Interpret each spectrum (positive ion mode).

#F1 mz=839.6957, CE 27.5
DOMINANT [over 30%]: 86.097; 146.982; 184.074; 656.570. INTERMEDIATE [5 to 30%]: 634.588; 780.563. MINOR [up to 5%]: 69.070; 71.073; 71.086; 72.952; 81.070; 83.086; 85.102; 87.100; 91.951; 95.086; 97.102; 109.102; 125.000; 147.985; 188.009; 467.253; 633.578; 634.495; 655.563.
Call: Likely the lipid SM 44:3;O2 (C49H95N2O6P, [M+H]+). This scan alone may not settle the call. Estimated probability 0.79. The spectrum may be mixed. Retention 15.2 min.
Peak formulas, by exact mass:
86.097: C5H12N+
184.074: C5H15NO4P+
634.588: C37H81NO4P+

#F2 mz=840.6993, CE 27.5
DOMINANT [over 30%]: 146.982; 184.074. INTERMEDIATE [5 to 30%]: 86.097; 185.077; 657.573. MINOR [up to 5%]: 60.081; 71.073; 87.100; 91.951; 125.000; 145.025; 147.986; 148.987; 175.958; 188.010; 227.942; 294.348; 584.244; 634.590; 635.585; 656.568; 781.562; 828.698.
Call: Likely the lipid SM 44:3;O2 (C49H95N2O6P, [M+H]+). The selected precursor is its M+1 isotope peak. Estimated probability 0.78. The spectrum may be mixed. Retention 15.2 min.

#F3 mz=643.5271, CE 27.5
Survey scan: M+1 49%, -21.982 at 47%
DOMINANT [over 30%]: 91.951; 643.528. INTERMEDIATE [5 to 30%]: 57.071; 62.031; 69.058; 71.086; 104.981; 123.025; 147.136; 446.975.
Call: Best ion formula, uncertain: C39H72NaO5+. This ion alone may not settle the call. Retention 15.2 min.

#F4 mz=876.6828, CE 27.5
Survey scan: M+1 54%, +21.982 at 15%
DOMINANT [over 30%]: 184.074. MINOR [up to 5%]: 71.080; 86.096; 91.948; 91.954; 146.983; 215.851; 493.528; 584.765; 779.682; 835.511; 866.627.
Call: Ion C52H95NO7P+, likely [M+H]+ of C52H94NO7P; structure open. Estimated probability 0.86. Retention 15.2 min.
Peak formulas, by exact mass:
184.074: C5H15NO4P+

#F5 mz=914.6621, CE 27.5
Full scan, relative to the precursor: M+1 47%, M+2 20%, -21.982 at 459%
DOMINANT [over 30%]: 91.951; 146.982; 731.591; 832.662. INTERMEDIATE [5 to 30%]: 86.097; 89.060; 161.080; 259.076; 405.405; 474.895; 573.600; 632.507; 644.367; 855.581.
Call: Best ion formula, uncertain: C52H94NNaO8P+. This ion alone may not settle the call. Estimated probability 0.90. Retention 15.2 min.
Peak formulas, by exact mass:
86.097: C5H12N+
146.982: C2H5NaO4P+
161.080: C7H13O4+
259.076: C18H11O2+
405.405: C26H54NaO+
644.367: C34H56NNaO7P+

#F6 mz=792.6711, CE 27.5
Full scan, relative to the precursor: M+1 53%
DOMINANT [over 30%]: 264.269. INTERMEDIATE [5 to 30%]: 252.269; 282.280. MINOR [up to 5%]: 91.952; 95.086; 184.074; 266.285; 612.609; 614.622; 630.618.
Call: Likely the lipid HexCer 42:2;O2 (C48H91NO8, [M+H-H2O]+). Estimated probability 0.82. Retention 15.3 min.
Peak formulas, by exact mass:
252.269: C17H34N+
264.269: C18H34N+
282.280: C18H36NO+

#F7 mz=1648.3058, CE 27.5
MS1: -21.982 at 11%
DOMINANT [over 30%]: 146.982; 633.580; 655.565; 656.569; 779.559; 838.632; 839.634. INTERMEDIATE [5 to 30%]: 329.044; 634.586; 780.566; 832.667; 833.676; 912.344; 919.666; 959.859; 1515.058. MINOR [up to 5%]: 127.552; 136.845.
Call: Best ion formula, uncertain: C96H181N2O14P2+. This ion alone may not settle the call. Much of the strong signal is not assigned to this ion. Retention 15.3 min.

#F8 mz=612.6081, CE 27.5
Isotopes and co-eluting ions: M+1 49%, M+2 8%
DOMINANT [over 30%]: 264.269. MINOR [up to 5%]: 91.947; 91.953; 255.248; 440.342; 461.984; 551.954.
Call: A weak lead: Cer 42:2;O2, C42H81NO3, [M+H-2H2O]+. Estimated probability 0.59. Retention 15.3 min.
Peak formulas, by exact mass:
264.269: C18H34N+

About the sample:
Organism or sample type: Mus musculus
Instrument: Thermo Q Exactive Orbitrap
Medium: linoleic acid-enriched diet
Treatment: vehicle
Material: blood plasma
This injection: sample source: Plasma; diet: LA; chromatography: Reversed phase; Thermo Acclaim C30 (150 x 2.1mm,3um)
Title: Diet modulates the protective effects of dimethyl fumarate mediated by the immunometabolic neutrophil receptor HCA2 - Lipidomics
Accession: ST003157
